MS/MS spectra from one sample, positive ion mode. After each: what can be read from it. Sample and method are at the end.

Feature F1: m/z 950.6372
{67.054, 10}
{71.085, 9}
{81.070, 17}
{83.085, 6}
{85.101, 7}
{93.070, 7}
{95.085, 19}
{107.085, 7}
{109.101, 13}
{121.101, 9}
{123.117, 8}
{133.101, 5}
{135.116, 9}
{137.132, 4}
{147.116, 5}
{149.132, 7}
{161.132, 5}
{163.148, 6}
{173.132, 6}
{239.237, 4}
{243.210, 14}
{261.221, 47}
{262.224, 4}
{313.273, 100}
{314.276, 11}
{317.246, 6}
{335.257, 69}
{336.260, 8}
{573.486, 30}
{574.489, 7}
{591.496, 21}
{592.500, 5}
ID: Low-mass fragments fit 173.132 C13H17+, 163.148 C12H19+, 149.132 C11H17+, 135.116 C10H15+, 123.117 C9H15+, 109.101 C8H13+, 107.085 C8H11+, 95.085 C7H11+, 93.070 C7H9+, 85.101 C6H13+, 83.085 C6H11+, 81.070 C6H9+, 71.085 C5H11+, 67.054 C5H7+. Retention 8.8 min.

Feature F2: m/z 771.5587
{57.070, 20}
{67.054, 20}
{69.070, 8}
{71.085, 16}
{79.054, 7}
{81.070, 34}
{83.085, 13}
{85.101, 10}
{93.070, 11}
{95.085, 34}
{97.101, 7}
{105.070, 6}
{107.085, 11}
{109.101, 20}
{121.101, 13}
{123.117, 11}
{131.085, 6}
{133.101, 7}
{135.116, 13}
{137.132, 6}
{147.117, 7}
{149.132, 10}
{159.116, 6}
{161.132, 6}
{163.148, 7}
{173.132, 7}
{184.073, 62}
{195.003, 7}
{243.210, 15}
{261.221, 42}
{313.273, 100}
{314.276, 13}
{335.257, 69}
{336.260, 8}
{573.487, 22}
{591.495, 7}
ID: Low-mass fragments fit 173.132 C13H17+, 163.148 C12H19+, 161.132 C12H17+, 159.116 C12H15+, 149.132 C11H17+, 147.117 C11H15+, 137.132 C10H17+, 135.116 C10H15+, 133.101 C10H13+, 131.085 C10H11+, 123.117 C9H15+, 109.101 C8H13+, 107.085 C8H11+, 105.070 C8H9+, 97.101 C7H13+, 95.085 C7H11+, 93.070 C7H9+, 85.101 C6H13+, 83.085 C6H11+, 81.070 C6H9+, 79.054 C6H7+, 71.085 C5H11+, 69.070 C5H9+, 67.054 C5H7+, 57.070 C4H9+. Retention 8.8 min.

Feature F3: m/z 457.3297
{57.070, 11} C4H9+
{69.070, 20} C5H9+
{81.070, 58} C6H9+
{83.085, 12} C6H11+
{93.070, 15} C7H9+
{95.085, 53} C7H11+
{97.101, 9} C7H13+
{107.085, 25} C8H11+
{109.101, 46} C8H13+
{119.085, 11} C9H11+
{121.101, 30}
{123.117, 27} C9H15+
{133.101, 10} C10H13+
{135.117, 28} C10H15+
{137.132, 21} C10H17+
{139.075, 19} C8H11O2+
{147.117, 10} C11H15+
{149.132, 39} C11H17+
{161.132, 8} C12H17+
{163.148, 43} C12H19+
{165.091, 9} C10H13O2+
{167.070, 17} C9H11O3+
{177.091, 19} C11H13O2+
{177.163, 13} C13H21+
{191.179, 15} C14H23+
{205.122, 10} C13H17O2+
{205.195, 17} C15H25+
{237.112, 10} C13H17O4+
{289.098, 11}
{345.161, 43}
{401.223, 100}
{402.226, 19}
{411.325, 62} C28H43O2+
{412.327, 13}
{439.320, 20} C29H43O3+
{457.331, 40} C29H45O4+ precursor
ID: Likely formula C29H44O4 ([M+H]+, ion C29H45O4+). Estimated probability 0.90. Retention 8.8 min.

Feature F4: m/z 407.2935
{55.054, 20} C4H7+
{57.070, 18} C4H9+
{69.070, 85} C5H9+
{81.070, 21} C6H9+
{83.085, 79} C6H11+
{95.085, 28} C7H11+
{107.085, 25} C8H11+
{109.101, 20} C8H13+
{119.085, 17} C9H11+
{121.101, 17}
{133.101, 22} C10H13+
{135.117, 13} C10H15+
{145.101, 12} C11H13+
{147.116, 12} C11H15+
{154.049, 91}
{159.117, 11} C12H15+
{173.096, 46} C12H13O+
{187.075, 13} C12H11O2+
{187.111, 14} C13H15O+
{199.111, 23} C14H15O+
{203.179, 21} C15H23+
{210.112, 75}
{211.112, 19} C15H15O+
{221.132, 10} C17H17+
{225.127, 11} C16H17O+
{229.194, 12} C17H25+
{239.142, 16} C17H19O+
{247.147, 20} C19H19+
{263.142, 12} C19H19O+
{265.158, 18} C19H21O+
{305.189, 11} C22H25O+
{319.204, 14} C23H27O+
{345.257, 12} C26H33+
{371.273, 19} C28H35+
{389.283, 23} C28H37O+
{407.293, 100} C28H39O2+ precursor
ID: Ion formula probably C28H39O2+. A better scan would help confirm this. Estimated probability 0.86. Retention 8.8 min.

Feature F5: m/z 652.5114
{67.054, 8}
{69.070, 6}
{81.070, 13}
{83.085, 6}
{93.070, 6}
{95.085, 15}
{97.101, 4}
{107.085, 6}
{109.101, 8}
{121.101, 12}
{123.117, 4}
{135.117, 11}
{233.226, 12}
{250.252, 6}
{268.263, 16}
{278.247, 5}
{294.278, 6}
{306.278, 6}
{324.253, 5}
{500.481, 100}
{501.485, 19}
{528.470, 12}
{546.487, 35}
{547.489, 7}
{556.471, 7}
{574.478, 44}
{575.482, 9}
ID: Low-mass fragments fit 135.117 C10H15+, 109.101 C8H13+, 107.085 C8H11+, 95.085 C7H11+, 93.070 C7H9+, 83.085 C6H11+, 81.070 C6H9+, 69.070 C5H9+, 67.054 C5H7+. Retention 8.8 min.

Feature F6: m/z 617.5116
{55.054, 12} C4H7+
{57.070, 11} C4H9+
{67.054, 39} C5H7+
{69.070, 25} C5H9+
{79.054, 11} C6H7+
{81.070, 61} C6H9+
{83.085, 26} C6H11+
{93.070, 22} C7H9+
{95.085, 57} C7H11+
{97.101, 19} C7H13+
{105.070, 10} C8H9+
{107.085, 21} C8H11+
{109.101, 35} C8H13+
{111.117, 7} C8H15+
{119.085, 13} C9H11+
{121.101, 31}
{123.116, 22} C9H15+
{131.085, 9} C10H11+
{133.101, 13} C10H13+
{135.117, 26} C10H15+
{137.132, 10} C10H17+
{145.101, 10} C11H13+
{147.116, 10} C11H15+
{149.132, 18} C11H17+
{159.116, 8} C12H15+
{161.132, 8} C12H17+
{163.148, 9} C12H19+
{173.132, 9} C13H17+
{187.148, 7} C14H19+
{243.210, 9} C18H27+
{261.221, 32} C18H29O+
{335.257, 31} C21H35O3+
{339.288, 47} C21H39O3+
{525.465, 9} C36H61O2+
{599.502, 21} C39H67O4+
{617.514, 100} C39H69O5+ precursor
ID: Ion formula probably C39H69O5+. Estimated probability 0.70. Retention 8.8 min.

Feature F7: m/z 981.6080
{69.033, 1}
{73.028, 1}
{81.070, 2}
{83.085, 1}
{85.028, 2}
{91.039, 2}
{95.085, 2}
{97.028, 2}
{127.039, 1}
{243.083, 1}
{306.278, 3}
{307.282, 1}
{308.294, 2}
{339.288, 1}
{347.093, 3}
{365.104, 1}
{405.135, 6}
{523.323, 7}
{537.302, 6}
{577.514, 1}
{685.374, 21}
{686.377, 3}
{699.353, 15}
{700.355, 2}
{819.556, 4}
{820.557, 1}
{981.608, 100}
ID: Precursor loses C6H10O5 to 819.556. Low-mass fragments fit 127.039 C6H7O3+, 97.028 C5H5O2+, 95.085 C7H11+, 91.039 C3H7O3+, 85.028 C4H5O2+, 81.070 C6H9+, 73.028 C3H5O2+. Retention 8.8 min.

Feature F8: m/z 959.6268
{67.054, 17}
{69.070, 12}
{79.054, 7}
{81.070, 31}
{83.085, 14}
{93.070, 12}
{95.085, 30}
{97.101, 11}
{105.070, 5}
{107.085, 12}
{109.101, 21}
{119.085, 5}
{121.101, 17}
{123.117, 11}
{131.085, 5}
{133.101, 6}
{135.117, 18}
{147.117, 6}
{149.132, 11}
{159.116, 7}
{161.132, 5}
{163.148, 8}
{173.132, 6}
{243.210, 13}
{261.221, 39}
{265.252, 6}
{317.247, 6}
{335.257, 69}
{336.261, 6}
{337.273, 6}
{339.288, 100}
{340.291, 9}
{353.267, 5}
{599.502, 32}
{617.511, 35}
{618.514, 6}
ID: Low-mass fragments fit 173.132 C13H17+, 163.148 C12H19+, 161.132 C12H17+, 159.116 C12H15+, 149.132 C11H17+, 147.117 C11H15+, 135.117 C10H15+, 133.101 C10H13+, 131.085 C10H11+, 123.117 C9H15+, 119.085 C9H11+, 109.101 C8H13+, 107.085 C8H11+, 97.101 C7H13+, 95.085 C7H11+, 93.070 C7H9+, 83.085 C6H11+, 81.070 C6H9+, 79.054 C6H7+, 69.070 C5H9+, 67.054 C5H7+. Retention 8.8 min.

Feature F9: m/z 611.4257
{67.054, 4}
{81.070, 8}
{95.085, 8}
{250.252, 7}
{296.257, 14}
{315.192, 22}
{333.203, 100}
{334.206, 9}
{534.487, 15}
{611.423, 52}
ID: Low-mass fragments fit 95.085 C7H11+, 81.070 C6H9+. Retention 8.9 min.

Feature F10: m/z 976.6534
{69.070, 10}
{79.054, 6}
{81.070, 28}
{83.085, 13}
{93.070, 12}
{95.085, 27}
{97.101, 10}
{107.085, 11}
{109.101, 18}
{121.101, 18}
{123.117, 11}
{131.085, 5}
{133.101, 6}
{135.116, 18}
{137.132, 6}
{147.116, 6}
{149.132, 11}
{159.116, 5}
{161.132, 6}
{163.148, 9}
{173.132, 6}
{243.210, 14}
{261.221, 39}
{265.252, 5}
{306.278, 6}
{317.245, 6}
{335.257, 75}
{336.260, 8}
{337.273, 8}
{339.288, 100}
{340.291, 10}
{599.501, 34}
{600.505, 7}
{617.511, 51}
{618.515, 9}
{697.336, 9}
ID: Low-mass fragments fit 173.132 C13H17+, 163.148 C12H19+, 161.132 C12H17+, 159.116 C12H15+, 149.132 C11H17+, 147.116 C11H15+, 137.132 C10H17+, 135.116 C10H15+, 133.101 C10H13+, 131.085 C10H11+, 123.117 C9H15+, 109.101 C8H13+, 107.085 C8H11+, 97.101 C7H13+, 95.085 C7H11+, 93.070 C7H9+, 83.085 C6H11+, 81.070 C6H9+, 79.054 C6H7+, 69.070 C5H9+. Retention 8.9 min.

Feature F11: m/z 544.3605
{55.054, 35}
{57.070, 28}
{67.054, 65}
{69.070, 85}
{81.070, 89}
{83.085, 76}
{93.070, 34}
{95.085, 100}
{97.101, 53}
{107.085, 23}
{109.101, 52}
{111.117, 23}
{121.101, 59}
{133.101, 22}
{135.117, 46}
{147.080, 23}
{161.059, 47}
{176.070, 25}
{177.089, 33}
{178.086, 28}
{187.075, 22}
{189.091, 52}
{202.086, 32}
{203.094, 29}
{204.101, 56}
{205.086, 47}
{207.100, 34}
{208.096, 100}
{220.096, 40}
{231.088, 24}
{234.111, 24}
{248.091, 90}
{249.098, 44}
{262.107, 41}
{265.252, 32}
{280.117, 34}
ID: Low-mass fragments fit 135.117 C10H15+, 133.101 C10H13+, 111.117 C8H15+, 109.101 C8H13+, 107.085 C8H11+, 97.101 C7H13+, 95.085 C7H11+, 93.070 C7H9+, 83.085 C6H11+, 81.070 C6H9+, 69.070 C5H9+, 67.054 C5H7+, 57.070 C4H9+, 55.054 C4H7+. Formula candidates: C32H50NO6+ 0.31. Retention 8.9 min.

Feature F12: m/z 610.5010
{67.054, 36} C5H7+
{69.070, 16} C5H9+
{71.085, 11} C5H11+
{79.054, 10} C6H7+
{81.070, 51} C6H9+
{83.085, 11} C6H11+
{93.070, 23} C7H9+
{95.085, 50} C7H11+
{97.101, 10} C7H13+
{99.080, 9} C6H11O+
{105.070, 11} C8H9+
{107.085, 21} C8H11+
{109.101, 32} C8H13+
{119.085, 11} C9H11+
{121.101, 23}
{123.116, 16} C9H15+
{133.101, 12} C10H13+
{135.117, 17} C10H15+
{147.117, 13} C11H15+
{149.132, 11} C11H17+
{159.117, 9} C12H15+
{161.132, 14} C12H17+
{266.248, 11} C17H32NO+
{277.215, 49} C18H29O2+
{279.231, 27} C18H31O2+
{295.226, 31} C18H31O3+
{315.192, 27}
{317.209, 10} C20H29O3+
{333.203, 100}
{335.218, 19}
{335.257, 33} C21H35O3+
{413.158, 10}
{466.133, 17}
{483.307, 10}
{500.479, 10}
{550.483, 15} C34H64NO4+
ID: Ion formula probably C36H68NO6+. This ion alone may not settle the call. Estimated probability 0.52. Retention 8.9 min.

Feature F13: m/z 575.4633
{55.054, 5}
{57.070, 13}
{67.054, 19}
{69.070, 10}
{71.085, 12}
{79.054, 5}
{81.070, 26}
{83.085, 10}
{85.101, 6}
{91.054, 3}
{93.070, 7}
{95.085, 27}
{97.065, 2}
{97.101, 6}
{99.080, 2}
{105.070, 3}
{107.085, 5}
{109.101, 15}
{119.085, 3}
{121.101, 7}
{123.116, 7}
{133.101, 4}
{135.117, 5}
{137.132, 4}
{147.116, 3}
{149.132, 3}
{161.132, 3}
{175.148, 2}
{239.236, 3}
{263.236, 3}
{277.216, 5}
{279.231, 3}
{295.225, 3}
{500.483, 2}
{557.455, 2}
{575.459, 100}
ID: Low-mass fragments fit 161.132 C12H17+, 149.132 C11H17+, 147.116 C11H15+, 137.132 C10H17+, 135.117 C10H15+, 133.101 C10H13+, 123.116 C9H15+, 119.085 C9H11+, 109.101 C8H13+, 107.085 C8H11+, 105.070 C8H9+, 99.080 C6H11O+, 97.101 C7H13+, 97.065 C6H9O+, 95.085 C7H11+, 93.070 C7H9+, 91.054 C7H7+, 85.101 C6H13+, 83.085 C6H11+, 81.070 C6H9+, 79.054 C6H7+, 71.085 C5H11+, 69.070 C5H9+, 67.054 C5H7+, 57.070 C4H9+, 55.054 C4H7+. Formula candidates: C34H64NaO5+ 0.23. Retention 8.9 min.

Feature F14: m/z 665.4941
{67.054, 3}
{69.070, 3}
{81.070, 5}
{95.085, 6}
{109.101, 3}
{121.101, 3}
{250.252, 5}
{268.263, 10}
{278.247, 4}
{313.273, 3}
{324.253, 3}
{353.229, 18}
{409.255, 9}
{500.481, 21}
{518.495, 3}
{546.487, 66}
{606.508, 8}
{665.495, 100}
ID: Ion formula C37H70NaO8+; adduct and structure open. A better scan would help confirm this. Retention 8.9 min.

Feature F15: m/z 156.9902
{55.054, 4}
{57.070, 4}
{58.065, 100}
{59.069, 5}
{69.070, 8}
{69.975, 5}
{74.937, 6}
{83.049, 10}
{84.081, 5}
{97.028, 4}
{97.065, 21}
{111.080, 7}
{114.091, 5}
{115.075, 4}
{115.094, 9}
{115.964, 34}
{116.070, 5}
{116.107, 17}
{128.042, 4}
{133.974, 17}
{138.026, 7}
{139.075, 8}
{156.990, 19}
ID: No confident match or formula. Retention 8.9 min.

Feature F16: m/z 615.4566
{55.054, 5} C4H7+
{67.054, 22} C5H7+
{69.070, 6} C5H9+
{79.054, 7} C6H7+
{81.070, 29} C6H9+
{83.085, 5} C6H11+
{91.054, 4} C7H7+
{93.070, 11} C7H9+
{95.085, 24} C7H11+
{97.101, 3} C7H13+
{105.070, 4} C8H9+
{107.085, 9} C8H11+
{109.101, 12} C8H13+
{119.085, 5} C9H11+
{121.101, 10}
{123.117, 8} C9H15+
{131.085, 5} C10H11+
{133.101, 5} C10H13+
{135.117, 8} C10H15+
{137.132, 3} C10H17+
{145.101, 4} C11H13+
{147.116, 5} C11H15+
{149.132, 6} C11H17+
{159.117, 3} C12H15+
{161.132, 4} C12H17+
{163.148, 3} C12H19+
{173.132, 4} C13H17+
{243.210, 3} C18H27+
{261.221, 8} C18H29O+
{335.218, 21} C18H32NaO4+
{335.257, 15} C21H35O3+
{336.222, 3}
{337.235, 44} C18H34NaO4+
{337.273, 7} C21H37O3+
{338.237, 4}
{615.456, 100} C36H64NaO6+ precursor
ID: Likely formula C36H64O6 ([M+Na]+, ion C36H64NaO6+). A better scan would help confirm this. Estimated probability 0.75. Retention 8.9 min.

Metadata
Sample origin: Alternaria
Mass spectrometer: Q Exactive
Extract: ethyl acetate
Time: 3 weeks
Method: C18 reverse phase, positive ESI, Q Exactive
Material: fungal culture extract
Data set: Chemical and Genetic Fungal Diversity
Tags: LCMS, ALTERNARIA
Repository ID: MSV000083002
